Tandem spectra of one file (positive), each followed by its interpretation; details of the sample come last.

Spectrum(Id=1, PrecursorMz=395.1963, mzs=np.array([108.081, 174.091, 186.092, 199.087, 200.107, 211.086, 212.093, 224.128, 227.118, 236.128, 237.102, 239.118, 251.118, 253.135, 279.149, 281.165, 379.164, 380.173, 381.180, 382.188, 393.181, 395.197]), intensities=np.array([2, 11, 2, 2, 2, 2, 4, 3, 23, 2, 2, 2, 4, 2, 5, 22, 2, 10, 22, 4, 6, 100]), ann=["C7H10N+", "C11H12NO+", "C12H12NO+", "C12H11N2O+", "C13H14NO+", "C13H11N2O+", "C13H12N2O+•", "C12H18NO3+", "C14H15N2O+", "C13H18NO3+", "C15H13N2O+", "C15H15N2O+", "C16H15N2O+", "C16H17N2O+", "C18H19N2O+", "C18H21N2O+", "C22H23N2O4+", "C22H24N2O4+•", "C22H25N2O4+", "C22H26N2O4+•", "", "C23H27N2O4+ (precursor)"])
ID: Likely formula C23H26N2O4 ([M+H]+, ion C23H27N2O4+). Estimated probability 0.87. It comes off at 21.7 min.

Spectrum(Id=2, PrecursorMz=171.1490, ChargeState="1+", mzs=np.array([55.055, 59.050, 72.045, 73.048, 83.086, 88.076, 88.953, 89.071, 90.074, 148.977, 153.065, 171.149]), intensities=np.array([4, 3, 47, 1, 12, 2, 2, 70, 2, 2, 1, 100]), ann=["C4H7+", "", "C3H6NO+", "", "C6H11+", "", "", "C3H9N2O+", "", "", "", "C9H19N2O+ (precursor)"])
ID: Likely formula C9H18N2O ([M+H]+, ion C9H19N2O+). Estimated probability 0.90. It comes off at 21.8 min.
Ranked candidates for C9H18N2O [M+H]+: 3-Cyclohexyl-1,1-dimethylurea, CN(C)C(=O)NC1CCCCC1 0.14; other 0.86

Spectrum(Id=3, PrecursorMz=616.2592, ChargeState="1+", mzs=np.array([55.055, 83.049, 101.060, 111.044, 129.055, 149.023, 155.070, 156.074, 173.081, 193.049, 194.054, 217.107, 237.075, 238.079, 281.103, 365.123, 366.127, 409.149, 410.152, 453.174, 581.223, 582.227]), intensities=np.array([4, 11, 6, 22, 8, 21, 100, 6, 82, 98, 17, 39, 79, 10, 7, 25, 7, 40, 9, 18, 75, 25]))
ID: Precursor loses H2O + NH3 to 581.223. Low-mass fragments fit 83.049 C5H7O+. No formula scored well. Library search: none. It comes off at 21.7 min.

Spectrum(Id=4, PrecursorMz=395.1963, mzs=np.array([75.044, 123.080, 174.091, 186.091, 200.107, 211.086, 212.094, 224.127, 227.118, 236.129, 237.102, 239.118, 251.117, 253.132, 279.150, 281.165, 363.171, 380.172, 381.180, 382.188, 393.182, 395.197]), intensities=np.array([2, 1, 11, 2, 1, 1, 3, 2, 23, 2, 1, 1, 3, 2, 4, 17, 2, 8, 19, 3, 6, 100]), ann=["C3H7O2+", "C8H11O+", "C11H12NO+", "C12H12NO+", "C13H14NO+", "C13H11N2O+", "C13H12N2O+•", "C12H18NO3+", "C14H15N2O+", "C13H18NO3+", "C15H13N2O+", "C15H15N2O+", "C16H15N2O+", "C16H17N2O+", "C18H19N2O+", "C18H21N2O+", "C22H23N2O3+", "C22H24N2O4+•", "C22H25N2O4+", "C22H26N2O4+•", "", "C23H27N2O4+ (precursor)"])
ID: Likely formula C23H26N2O4 ([M+H]+, ion C23H27N2O4+). Estimated probability 0.87. It comes off at 21.7 min.

Spectrum(Id=5, PrecursorMz=353.1856, ChargeState="1+", mzs=np.array([160.075, 230.140, 251.119, 263.118, 264.122, 265.132, 279.149, 280.153, 295.145, 321.158, 323.139, 324.141, 325.154, 335.139, 336.146, 337.154, 338.159, 339.166, 351.170, 353.186]), intensities=np.array([1, 1, 1, 1, 2, 2, 10, 3, 1, 2, 11, 3, 1, 2, 1, 8, 4, 1, 5, 100]), ann=["C10H10NO+", "", "C16H15N2O+", "C17H15N2O+", "", "", "C18H19N2O+", "", "C18H19N2O2+", "C20H21N2O2+", "C19H19N2O3+", "", "C19H21N2O3+", "", "", "C20H21N2O3+", "", "", "", "C21H25N2O3+ (precursor)"])
ID: Likely formula C21H24N2O3 ([M+H]+, ion C21H25N2O3+). Estimated probability 0.85. It comes off at 21.7 min.

Spectrum(Id=6, PrecursorMz=353.1856, ChargeState="1+", mzs=np.array([230.140, 251.117, 263.118, 264.121, 265.132, 279.149, 280.151, 305.128, 309.122, 321.159, 322.164, 323.139, 324.143, 325.126, 334.125, 335.138, 336.144, 337.155, 338.160, 351.131, 351.170, 353.186]), intensities=np.array([1, 1, 2, 2, 2, 11, 2, 1, 1, 2, 1, 11, 2, 1, 1, 2, 1, 8, 4, 1, 6, 100]), ann=["", "C16H15N2O+", "C17H15N2O+", "", "C17H17N2O+", "C18H19N2O+", "", "C19H17N2O2+", "C18H17N2O3+", "C20H21N2O2+", "", "C19H19N2O3+", "", "", "", "", "", "C20H21N2O3+", "", "", "", "C21H25N2O3+ (precursor)"])
ID: Likely formula C21H24N2O3 ([M+H]+, ion C21H25N2O3+). Estimated probability 0.85. It comes off at 21.8 min.

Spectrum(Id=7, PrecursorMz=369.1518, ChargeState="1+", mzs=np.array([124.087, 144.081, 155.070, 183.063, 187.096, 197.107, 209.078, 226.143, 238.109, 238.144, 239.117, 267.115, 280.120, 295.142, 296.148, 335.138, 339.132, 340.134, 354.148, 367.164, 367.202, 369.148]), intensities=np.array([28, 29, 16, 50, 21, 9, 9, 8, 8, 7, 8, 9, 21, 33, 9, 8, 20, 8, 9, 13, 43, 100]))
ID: Low-mass fragments fit 144.081 C10H10N+. No formula scored well. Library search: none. It comes off at 21.8 min.

Spectrum(Id=8, PrecursorMz=395.1963, mzs=np.array([75.044, 174.091, 186.091, 200.107, 211.087, 212.094, 224.128, 227.118, 237.102, 251.118, 253.134, 279.149, 281.164, 309.123, 349.156, 375.180, 379.165, 380.173, 381.180, 382.188, 393.181, 395.197]), intensities=np.array([2, 12, 2, 2, 2, 5, 2, 22, 2, 5, 2, 6, 17, 2, 2, 2, 2, 11, 22, 4, 5, 100]), ann=["C3H7O2+", "C11H12NO+", "C12H12NO+", "C13H14NO+", "C13H11N2O+", "C13H12N2O+•", "C12H18NO3+", "C14H15N2O+", "C15H13N2O+", "C16H15N2O+", "C16H17N2O+", "C18H19N2O+", "C18H21N2O+", "C18H17N2O3+", "C21H21N2O3+", "", "C22H23N2O4+", "C22H24N2O4+•", "C22H25N2O4+", "C22H26N2O4+•", "", "C23H27N2O4+ (precursor)"])
ID: Likely formula C23H26N2O4 ([M+H]+, ion C23H27N2O4+). Estimated probability 0.87. It comes off at 21.8 min.

Spectrum(Id=9, PrecursorMz=353.1855, ChargeState="1+", mzs=np.array([160.076, 230.140, 263.119, 264.122, 265.133, 266.139, 279.149, 280.153, 295.144, 309.122, 321.160, 323.138, 324.145, 325.154, 335.139, 336.143, 337.154, 338.161, 339.164, 351.130, 351.170, 353.186]), intensities=np.array([1, 1, 1, 2, 2, 1, 10, 3, 1, 1, 2, 10, 2, 1, 2, 1, 8, 3, 1, 1, 6, 100]), ann=["C10H10NO+", "", "C17H15N2O+", "", "C17H17N2O+", "", "C18H19N2O+", "", "C18H19N2O2+", "C18H17N2O3+", "C20H21N2O2+", "C19H19N2O3+", "C19H20N2O3+•", "C19H21N2O3+", "", "", "C20H21N2O3+", "C20H22N2O3+•", "", "", "", "C21H25N2O3+ (precursor)"])
ID: Likely formula C21H24N2O3 ([M+H]+, ion C21H25N2O3+). Estimated probability 0.85. It comes off at 21.7 min.

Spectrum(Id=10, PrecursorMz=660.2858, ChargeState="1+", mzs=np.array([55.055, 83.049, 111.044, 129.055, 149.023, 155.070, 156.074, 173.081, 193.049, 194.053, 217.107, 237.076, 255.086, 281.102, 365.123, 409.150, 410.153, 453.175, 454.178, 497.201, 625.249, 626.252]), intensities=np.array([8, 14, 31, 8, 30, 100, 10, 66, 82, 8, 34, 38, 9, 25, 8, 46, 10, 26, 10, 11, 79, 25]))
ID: Precursor loses H2O + NH3 to 625.249. Candidate ion formulas, none certain: C30H46NO15+, score 0.67. The first would be C30H42O15 as [M+NH4]+. Under C30H46NO15+: main product ions: 625.249 C30H41O14+, 497.201 C24H33O11+, 453.175 C22H29O10+, 409.150 C20H25O9+, 365.123 C18H21O8+, 281.102 C14H17O6+, 255.086 C12H15O6+, 237.076 C12H13O5+, 217.107 C10H17O5+, 193.049 C10H9O4+, 173.081 C8H13O4+, 155.070 C8H11O3+, 149.023 C8H5O3+, 129.055 C6H9O3+, 111.044 C6H7O2+, 83.049 C5H7O+, 55.055 C4H7+. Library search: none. It comes off at 21.8 min.

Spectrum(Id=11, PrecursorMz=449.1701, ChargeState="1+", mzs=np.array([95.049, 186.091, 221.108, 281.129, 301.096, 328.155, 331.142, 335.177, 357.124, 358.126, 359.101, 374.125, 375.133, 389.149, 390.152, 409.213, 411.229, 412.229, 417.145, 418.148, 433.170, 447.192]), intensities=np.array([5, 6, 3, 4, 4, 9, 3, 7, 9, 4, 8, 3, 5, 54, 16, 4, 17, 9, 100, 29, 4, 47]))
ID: Precursor loses CH4O to 417.145, C2H4O2 to 389.149. No formula scored well. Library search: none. It comes off at 21.7 min.

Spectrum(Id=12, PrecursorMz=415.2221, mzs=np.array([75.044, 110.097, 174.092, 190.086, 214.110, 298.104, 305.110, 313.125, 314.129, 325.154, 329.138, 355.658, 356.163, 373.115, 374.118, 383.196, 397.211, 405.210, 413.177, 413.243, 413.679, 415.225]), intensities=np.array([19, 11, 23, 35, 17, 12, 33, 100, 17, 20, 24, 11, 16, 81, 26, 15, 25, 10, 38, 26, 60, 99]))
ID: Ion formula probably C23H31N2O5+. This ion alone may not settle the call. It comes off at 21.8 min.

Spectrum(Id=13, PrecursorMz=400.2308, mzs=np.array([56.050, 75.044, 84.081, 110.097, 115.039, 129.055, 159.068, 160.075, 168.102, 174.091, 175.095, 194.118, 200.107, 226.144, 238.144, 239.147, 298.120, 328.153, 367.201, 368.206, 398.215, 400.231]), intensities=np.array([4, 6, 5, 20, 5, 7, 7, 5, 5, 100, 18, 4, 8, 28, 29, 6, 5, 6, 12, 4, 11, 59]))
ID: [M+H]+ of C23H30N2O4, probably Mitragynine, CCC1CN2CCc3c([nH]c4cccc(OC)c34)C2CC1C(=COC)C(=O)OC. What was isolated is the M+1 isotope of that ion. Estimated probability 0.83. It comes off at 21.8 min.

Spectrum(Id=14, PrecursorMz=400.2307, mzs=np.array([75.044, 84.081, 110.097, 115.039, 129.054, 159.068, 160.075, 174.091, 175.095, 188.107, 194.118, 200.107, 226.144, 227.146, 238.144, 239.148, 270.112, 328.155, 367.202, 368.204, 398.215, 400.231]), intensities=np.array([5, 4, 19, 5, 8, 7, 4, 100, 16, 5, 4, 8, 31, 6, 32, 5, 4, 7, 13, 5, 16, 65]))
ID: [M+H]+ of C23H30N2O4, probably Mitragynine, CCC1CN2CCc3c([nH]c4cccc(OC)c34)C2CC1C(=COC)C(=O)OC. What was isolated is the M+1 isotope of that ion. Estimated probability 0.83. It comes off at 21.8 min.

Spectrum(Id=15, PrecursorMz=250.1775, ChargeState="1+", mzs=np.array([57.070, 59.050, 60.053, 73.029, 80.948, 84.960, 98.984, 104.107, 109.101, 115.111, 117.091, 124.087, 134.032, 136.061, 143.997, 211.068, 218.820, 236.057, 250.178]), intensities=np.array([3, 24, 1, 1, 1, 2, 1, 1, 1, 2, 1, 1, 1, 1, 1, 1, 1, 1, 100]), ann=["C4H9+", "C3H7O+", "", "", "", "", "", "", "", "C7H15O+", "C6H13O2+", "", "", "", "", "", "", "", "C13H25NNaO2+ (precursor)"])
ID: [M+Na]+ of C13H25NO2; a weak lead is 13-aminotridec-8-enoic acid, NCCCCC=CCCCCCCC(=O)O or something close to it. This ion alone may not settle the call. Estimated probability 0.62. It comes off at 21.7 min.

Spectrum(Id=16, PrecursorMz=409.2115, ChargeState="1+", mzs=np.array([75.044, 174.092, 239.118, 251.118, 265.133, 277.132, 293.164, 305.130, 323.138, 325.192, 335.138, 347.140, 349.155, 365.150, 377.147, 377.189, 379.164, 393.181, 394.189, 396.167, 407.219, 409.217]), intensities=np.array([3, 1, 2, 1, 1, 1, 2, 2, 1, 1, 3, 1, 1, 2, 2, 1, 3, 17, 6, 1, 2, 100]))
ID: Low-mass fragments fit 75.044 C3H7O2+. Candidate ion formulas, none certain: C24H29N2O4+, score 0.32. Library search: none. It comes off at 21.7 min.

Spectrum(Id=17, PrecursorMz=250.1775, ChargeState="1+", mzs=np.array([57.070, 59.050, 60.053, 73.029, 84.960, 98.984, 109.065, 115.112, 117.091, 124.087, 134.033, 136.062, 143.997, 211.069, 250.178]), intensities=np.array([3, 23, 1, 1, 2, 1, 1, 2, 1, 1, 1, 1, 1, 1, 100]), ann=["C4H9+", "C3H7O+", "", "C3H5O2+", "", "", "", "C7H15O+", "C6H13O2+", "", "", "", "", "", "C13H25NNaO2+ (precursor)"])
ID: [M+Na]+ of C13H25NO2; a weak lead is 13-aminotridec-8-enoic acid, NCCCCC=CCCCCCCC(=O)O or something close to it. This ion alone may not settle the call. Estimated probability 0.62. It comes off at 21.8 min.

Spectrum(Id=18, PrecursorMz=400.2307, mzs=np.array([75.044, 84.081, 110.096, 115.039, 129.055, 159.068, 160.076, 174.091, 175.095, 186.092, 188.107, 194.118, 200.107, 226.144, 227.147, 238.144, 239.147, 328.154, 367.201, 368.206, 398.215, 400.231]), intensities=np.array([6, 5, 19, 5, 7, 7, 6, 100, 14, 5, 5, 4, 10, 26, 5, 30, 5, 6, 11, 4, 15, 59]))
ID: Low-mass fragments fit 115.039 C5H7O3+, 110.096 C7H12N+, 84.081 C5H10N+, 75.044 C3H7O2+. Candidate ion formulas, none certain: C20H34NO7+, score 0.15. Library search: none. It comes off at 21.7 min.

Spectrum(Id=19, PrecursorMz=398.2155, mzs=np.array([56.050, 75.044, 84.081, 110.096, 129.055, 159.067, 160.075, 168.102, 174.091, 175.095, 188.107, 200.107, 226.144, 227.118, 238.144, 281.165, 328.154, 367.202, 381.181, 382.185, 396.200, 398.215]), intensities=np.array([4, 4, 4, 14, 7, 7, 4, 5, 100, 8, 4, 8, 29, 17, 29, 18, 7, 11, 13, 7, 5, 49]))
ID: Likely formula C23H28N2O4 ([M+H]+, ion C23H29N2O4+). What was isolated is the M+1 isotope of that ion. Estimated probability 0.86. It comes off at 21.7 min.

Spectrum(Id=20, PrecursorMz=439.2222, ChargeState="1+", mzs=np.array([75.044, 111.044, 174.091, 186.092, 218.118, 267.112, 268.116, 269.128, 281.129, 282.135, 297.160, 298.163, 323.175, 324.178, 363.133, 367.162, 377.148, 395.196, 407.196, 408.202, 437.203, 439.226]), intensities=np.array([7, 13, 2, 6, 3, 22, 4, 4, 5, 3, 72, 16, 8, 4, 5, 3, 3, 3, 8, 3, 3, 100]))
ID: Precursor loses CH4O to 407.196. Low-mass fragments fit 75.044 C3H7O2+. No formula scored well. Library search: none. It comes off at 21.7 min.

Spectrum(Id=21, PrecursorMz=481.2329, ChargeState="1+", mzs=np.array([267.114, 279.149, 281.165, 293.127, 305.126, 307.142, 309.159, 310.163, 313.152, 323.139, 347.175, 365.186, 379.164, 393.180, 397.212, 409.174, 425.206, 449.205, 465.239, 466.207, 479.221, 481.232]), intensities=np.array([2, 1, 1, 1, 3, 1, 13, 3, 1, 1, 4, 2, 1, 1, 2, 1, 1, 2, 1, 1, 1, 100]), ann=["C16H15N2O2+", "C18H19N2O+", "C18H21N2O+", "C18H17N2O2+", "C16H19NO5+•", "", "C19H21N2O2+", "", "", "C19H19N2O3+", "C22H23N2O2+", "C22H25N2O3+", "C22H23N2O4+", "C23H25N2O4+", "C23H29N2O4+", "C23H25N2O5+", "C24H29N2O5+", "", "", "", "", "C27H33N2O6+ (precursor)"])
ID: Likely formula C27H32N2O6 ([M+H]+, ion C27H33N2O6+). Estimated probability 0.81. It comes off at 21.8 min.

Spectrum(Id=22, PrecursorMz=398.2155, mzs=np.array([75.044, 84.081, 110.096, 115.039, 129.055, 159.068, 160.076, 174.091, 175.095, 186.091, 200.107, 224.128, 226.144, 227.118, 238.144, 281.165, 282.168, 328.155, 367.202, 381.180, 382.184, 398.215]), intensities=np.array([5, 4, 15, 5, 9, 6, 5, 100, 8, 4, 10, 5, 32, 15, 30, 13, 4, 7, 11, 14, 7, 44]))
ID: Likely formula C23H28N2O4 ([M+H]+, ion C23H29N2O4+). What was isolated is the M+1 isotope of that ion. Estimated probability 0.84. It comes off at 21.8 min.

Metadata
Organism or sample type: Mitragyna speciosa
Acquired on: Q Exactive Plus
Sample: method: positive mode, Q Exactive Plus; material: leaf; strain: red vein
Data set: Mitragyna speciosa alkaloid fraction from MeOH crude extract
